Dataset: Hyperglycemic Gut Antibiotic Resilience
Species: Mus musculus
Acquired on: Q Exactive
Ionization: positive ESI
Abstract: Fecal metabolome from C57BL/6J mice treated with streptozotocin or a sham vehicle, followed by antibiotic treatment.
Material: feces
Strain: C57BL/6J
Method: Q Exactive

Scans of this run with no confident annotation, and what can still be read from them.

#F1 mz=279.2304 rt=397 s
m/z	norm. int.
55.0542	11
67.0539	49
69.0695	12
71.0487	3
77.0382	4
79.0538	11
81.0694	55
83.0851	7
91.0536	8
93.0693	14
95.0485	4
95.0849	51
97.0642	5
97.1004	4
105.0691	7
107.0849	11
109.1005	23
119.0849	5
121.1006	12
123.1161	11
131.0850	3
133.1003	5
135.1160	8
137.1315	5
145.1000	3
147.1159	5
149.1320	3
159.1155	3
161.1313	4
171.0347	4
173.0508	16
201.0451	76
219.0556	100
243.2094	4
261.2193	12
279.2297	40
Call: The ion is C18H31O2+.
Peak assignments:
- 279.2297 = precursor
- 261.2193 = C18H29O+ (H2O lost)
- 161.1313 = C12H17+ (C6H14O2 lost)
- 147.1159 = C11H15+ (C7H16O2 lost)
- 137.1315 = C10H17+ (C8H14O2 lost)
- 135.1160 = C10H15+ (C8H16O2 lost)
- 133.1003 = C10H13+ (C8H18O2 lost)
- 123.1161 = C9H15+ (C9H16O2 lost)
- 121.1006 = C9H13+ (C9H18O2 lost)
- 119.0849 = C9H11+ (C9H20O2 lost)
- 109.1005 = C8H13+ (C10H18O2 lost)
- 107.0849 = C8H11+ (C10H20O2 lost)
- 105.0691 = C8H9+ (C10H22O2 lost)
- 97.1004 = C7H13+ (C11H18O2 lost)
- 97.0642 = C6H9O+ (C12H22O lost)
- 95.0849 = C7H11+ (C11H20O2 lost)
- 93.0693 = C7H9+ (C11H22O2 lost)
- 91.0536 = C7H7+ (C11H24O2 lost)
- 83.0851 = C6H11+ (C12H20O2 lost)
- 81.0694 = C6H9+ (C12H22O2 lost)
- 79.0538 = C6H7+
- 69.0695 = C5H9+
- 67.0539 = C5H7+
- 55.0542 = C4H7+

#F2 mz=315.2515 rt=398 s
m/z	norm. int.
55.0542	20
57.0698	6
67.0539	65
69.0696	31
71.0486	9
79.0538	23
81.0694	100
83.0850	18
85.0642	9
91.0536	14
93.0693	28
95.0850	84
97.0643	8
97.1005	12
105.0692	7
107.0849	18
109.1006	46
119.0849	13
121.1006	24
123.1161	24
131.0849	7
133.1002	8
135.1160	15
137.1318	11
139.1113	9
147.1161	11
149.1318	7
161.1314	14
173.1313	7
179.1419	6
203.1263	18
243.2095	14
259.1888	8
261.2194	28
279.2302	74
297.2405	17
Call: A weak lead: FA 18:1;O2, C18H34O4, [M+H]+.
Peak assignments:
- 297.2405 = C18H33O3+ (H2O lost)
- 279.2302 = C18H31O2+ (2 H2O lost)
- 261.2194 = C18H29O+ (3 H2O lost)
- 259.1888 = C14H27O4+ (C4H8 lost)
- 243.2095 = C18H27+ (H8O4 lost)
- 203.1263 = C10H19O4+ (C8H16 lost)
- 173.1313 = C13H17+ (C5H18O4 lost)
- 161.1314 = C12H17+ (C6H18O4 lost)
- 149.1318 = C11H17+ (C7H18O4 lost)
- 147.1161 = C11H15+ (C7H20O4 lost)
- 139.1113 = C9H15O+ (C9H20O3 lost)
- 137.1318 = C10H17+ (C8H18O4 lost)
- 135.1160 = C10H15+ (C8H20O4 lost)
- 133.1002 = C10H13+ (C8H22O4 lost)
- 131.0849 = C10H11+ (C8H24O4 lost)
- 123.1161 = C9H15+ (C9H20O4 lost)
- 121.1006 = C9H13+ (C9H22O4 lost)
- 119.0849 = C9H11+ (C9H24O4 lost)
- 109.1006 = C8H13+
- 107.0849 = C8H11+
- 105.0692 = C8H9+
- 97.1005 = C7H13+
- 97.0643 = C6H9O+
- 95.0850 = C7H11+
- 93.0693 = C7H9+
- 91.0536 = C7H7+
- 85.0642 = C5H9O+
- 83.0850 = C6H11+
- 81.0694 = C6H9+
- 79.0538 = C6H7+
- 71.0486 = C4H7O+
- 69.0696 = C5H9+
- 67.0539 = C5H7+
- 57.0698 = C4H9+
- 55.0542 = C4H7+

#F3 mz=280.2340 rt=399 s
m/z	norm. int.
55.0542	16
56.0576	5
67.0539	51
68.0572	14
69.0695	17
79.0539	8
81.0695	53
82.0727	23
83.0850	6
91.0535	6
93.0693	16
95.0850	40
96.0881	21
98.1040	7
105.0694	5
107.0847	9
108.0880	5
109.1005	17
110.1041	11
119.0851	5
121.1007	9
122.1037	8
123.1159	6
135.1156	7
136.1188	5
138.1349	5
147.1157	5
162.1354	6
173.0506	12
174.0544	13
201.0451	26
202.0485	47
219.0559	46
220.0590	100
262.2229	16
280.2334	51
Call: Tentative composition C18H31O2+. The selected precursor is its M+1 isotope peak.

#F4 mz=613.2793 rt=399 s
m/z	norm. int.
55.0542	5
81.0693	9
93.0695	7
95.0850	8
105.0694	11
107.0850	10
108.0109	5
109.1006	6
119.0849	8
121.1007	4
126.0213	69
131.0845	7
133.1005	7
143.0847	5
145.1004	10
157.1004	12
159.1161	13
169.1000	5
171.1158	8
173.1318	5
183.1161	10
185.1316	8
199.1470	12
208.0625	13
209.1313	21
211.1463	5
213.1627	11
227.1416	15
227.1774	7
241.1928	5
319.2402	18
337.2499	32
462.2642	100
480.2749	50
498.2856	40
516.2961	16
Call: The ion is C26H49N2O10S2+. Class: Steroids and steroid derivatives.
Peak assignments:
- 516.2961 = C26H46NO7S+ (H3NO3S lost)
- 241.1928 = C18H25+
- 227.1774 = C17H23+
- 227.1416 = C16H19O+
- 213.1627 = C16H21+
- 211.1463 = C16H19+
- 208.0625 = C7H14NO4S+
- 199.1470 = C15H19+
- 185.1316 = C14H17+
- 183.1161 = C14H15+
- 173.1318 = C13H17+
- 171.1158 = C13H15+
- 169.1000 = C13H13+
- 159.1161 = C12H15+
- 157.1004 = C12H13+
- 145.1004 = C11H13+
- 143.0847 = C11H11+
- 133.1005 = C10H13+
- 131.0845 = C10H11+
- 126.0213 = C2H8NO3S+
- 121.1007 = C9H13+
- 119.0849 = C9H11+
- 109.1006 = C8H13+
- 108.0109 = C2H6NO2S+
- 107.0850 = C8H11+
- 105.0694 = C8H9+
- 95.0850 = C7H11+
- 93.0695 = C7H9+
- 81.0693 = C6H9+
- 55.0542 = C4H7+

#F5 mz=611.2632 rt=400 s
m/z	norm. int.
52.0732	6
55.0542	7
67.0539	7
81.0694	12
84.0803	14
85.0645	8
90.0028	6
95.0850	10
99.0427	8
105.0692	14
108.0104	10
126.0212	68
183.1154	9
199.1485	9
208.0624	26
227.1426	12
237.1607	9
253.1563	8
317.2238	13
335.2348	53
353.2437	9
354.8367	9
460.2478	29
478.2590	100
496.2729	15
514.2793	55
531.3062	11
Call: Likely formula C26H43NO10S2 ([M+NH4]+, ion C26H47N2O10S2+).
Structure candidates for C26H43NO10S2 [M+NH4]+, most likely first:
- 0.06 CC(CCC(=O)NCCS(=O)(=O)O)C1CCC2C3C(=O)CC4CC(OS(=O)(=O)O)CCC4(C)C3CC(O)C12C (in silico)
- 0.04 CC(CCC(=O)NCCS(=O)(=O)O)C1CCC2C3C(OS(=O)(=O)O)CC4CC(=O)CCC4(C)C3CC(O)C12C (in silico)
- 0.90 none of these
Peak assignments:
- 531.3062 = C26H47N2O7S+ (SO3 lost)
- 514.2793 = C26H44NO7S+ (H3NO3S lost)
- 496.2729 = C23H46NO6S2+ (C3HNO4 lost)
- 460.2478 = C23H40O7S+•
- 353.2437 = C16H37N2O4S+
- 227.1426 = C16H19O+
- 208.0624 = C7H14NO4S+
- 183.1154 = C14H15+
- 126.0212 = C2H8NO3S+
- 108.0104 = C2H6NO2S+
- 105.0692 = C8H9+
- 99.0427 = C5H7O2+
- 95.0850 = C7H11+
- 85.0645 = C5H9O+
- 84.0803 = C5H10N+
- 81.0694 = C6H9+
- 67.0539 = C5H7+
- 55.0542 = C4H7+

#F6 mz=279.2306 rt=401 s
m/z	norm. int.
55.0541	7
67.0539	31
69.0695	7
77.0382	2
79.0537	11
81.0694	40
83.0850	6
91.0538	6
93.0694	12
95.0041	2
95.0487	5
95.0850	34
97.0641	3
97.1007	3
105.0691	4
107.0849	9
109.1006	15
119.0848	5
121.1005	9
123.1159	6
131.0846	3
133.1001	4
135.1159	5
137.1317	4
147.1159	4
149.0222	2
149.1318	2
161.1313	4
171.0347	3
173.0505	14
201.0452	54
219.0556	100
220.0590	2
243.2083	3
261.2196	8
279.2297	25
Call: The ion is C18H31O2+.

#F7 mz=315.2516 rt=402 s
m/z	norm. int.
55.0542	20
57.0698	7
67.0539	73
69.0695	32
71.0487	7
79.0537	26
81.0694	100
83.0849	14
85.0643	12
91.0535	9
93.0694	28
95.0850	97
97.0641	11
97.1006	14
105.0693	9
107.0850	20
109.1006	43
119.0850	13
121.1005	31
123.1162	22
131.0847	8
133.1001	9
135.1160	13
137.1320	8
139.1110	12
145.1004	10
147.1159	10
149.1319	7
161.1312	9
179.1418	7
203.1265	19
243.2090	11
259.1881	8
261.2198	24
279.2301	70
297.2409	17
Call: A weak lead: FA 18:1;O2, C18H34O4, [M+H]+.
Peak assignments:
- 297.2409 = C18H33O3+ (H2O lost)
- 279.2301 = C18H31O2+ (2 H2O lost)
- 261.2198 = C18H29O+ (3 H2O lost)
- 259.1881 = C14H27O4+ (C4H8 lost)
- 243.2090 = C18H27+ (H8O4 lost)
- 203.1265 = C10H19O4+ (C8H16 lost)
- 161.1312 = C12H17+ (C6H18O4 lost)
- 149.1319 = C11H17+ (C7H18O4 lost)
- 147.1159 = C11H15+ (C7H20O4 lost)
- 145.1004 = C11H13+ (C7H22O4 lost)
- 139.1110 = C9H15O+ (C9H20O3 lost)
- 137.1320 = C10H17+ (C8H18O4 lost)
- 135.1160 = C10H15+ (C8H20O4 lost)
- 133.1001 = C10H13+ (C8H22O4 lost)
- 131.0847 = C10H11+ (C8H24O4 lost)
- 123.1162 = C9H15+ (C9H20O4 lost)
- 121.1005 = C9H13+ (C9H22O4 lost)
- 119.0850 = C9H11+ (C9H24O4 lost)
- 109.1006 = C8H13+
- 107.0850 = C8H11+
- 105.0693 = C8H9+
- 97.1006 = C7H13+
- 97.0641 = C6H9O+
- 95.0850 = C7H11+
- 93.0694 = C7H9+
- 91.0535 = C7H7+
- 85.0643 = C5H9O+
- 83.0849 = C6H11+
- 81.0694 = C6H9+
- 79.0537 = C6H7+
- 71.0487 = C4H7O+
- 69.0695 = C5H9+
- 67.0539 = C5H7+
- 57.0698 = C4H9+
- 55.0542 = C4H7+

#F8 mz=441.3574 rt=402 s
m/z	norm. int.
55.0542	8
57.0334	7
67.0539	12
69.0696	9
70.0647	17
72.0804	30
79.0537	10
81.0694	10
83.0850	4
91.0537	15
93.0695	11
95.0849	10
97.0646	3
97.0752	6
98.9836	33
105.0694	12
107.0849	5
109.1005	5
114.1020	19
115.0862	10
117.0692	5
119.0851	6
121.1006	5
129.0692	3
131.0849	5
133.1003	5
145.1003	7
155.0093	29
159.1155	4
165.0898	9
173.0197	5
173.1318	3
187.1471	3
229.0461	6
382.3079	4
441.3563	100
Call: Likely formula C27H44N4O ([M+H]+, ion C27H45N4O+). This scan alone may not settle the call.
Peak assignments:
- 441.3563 = precursor
- 382.3079 = C26H40NO+ (CH5N3 lost)
- 187.1471 = C14H19+
- 173.1318 = C13H17+
- 159.1155 = C12H15+
- 145.1003 = C11H13+
- 133.1003 = C10H13+
- 131.0849 = C10H11+
- 129.0692 = C10H9+
- 121.1006 = C9H13+
- 119.0851 = C9H11+
- 117.0692 = C9H9+
- 115.0862 = C5H11N2O+
- 114.1020 = C5H12N3+
- 109.1005 = C8H13+
- 107.0849 = C8H11+
- 105.0694 = C8H9+
- 97.0752 = C5H9N2+
- 97.0646 = C6H9O+
- 95.0849 = C7H11+
- 93.0695 = C7H9+
- 91.0537 = C7H7+
- 83.0850 = C6H11+
- 81.0694 = C6H9+
- 79.0537 = C6H7+
- 72.0804 = C4H10N+
- 70.0647 = C4H8N+
- 69.0696 = C5H9+
- 67.0539 = C5H7+
- 57.0334 = C3H5O+
- 55.0542 = C4H7+
